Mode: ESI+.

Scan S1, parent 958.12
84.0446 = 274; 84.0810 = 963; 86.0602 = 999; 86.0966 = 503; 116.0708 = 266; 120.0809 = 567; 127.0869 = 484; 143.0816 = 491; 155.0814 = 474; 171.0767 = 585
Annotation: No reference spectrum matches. No formula scored well. Fragments with one fitting formula: 171.0767 C7H11N2O3+, 155.0814 C7H11N2O2+, 143.0816 C6H11N2O2+, 127.0869 C6H11N2O+, 120.0809 C8H10N+, 116.0708 C5H10NO2+, 86.0966 C5H12N+, 86.0602 C4H8NO+, 84.0810 C5H10N+, 84.0446 C4H6NO+. Commonly read as 120.0809 (phenylalanine immonium), 86.0966 (leucine or isoleucine immonium), 84.0810 (lysine or pipecolate immonium), though other structures fit. RT 6.9 min.

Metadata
Source given for the study: environmental samples
Acquired on: Q Exactive
Study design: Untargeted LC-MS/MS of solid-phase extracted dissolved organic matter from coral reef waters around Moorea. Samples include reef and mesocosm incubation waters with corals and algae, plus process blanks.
Extract: solid-phase extraction (PPL)
Material: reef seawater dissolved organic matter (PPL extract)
Setting: coral reef, Moorea
Data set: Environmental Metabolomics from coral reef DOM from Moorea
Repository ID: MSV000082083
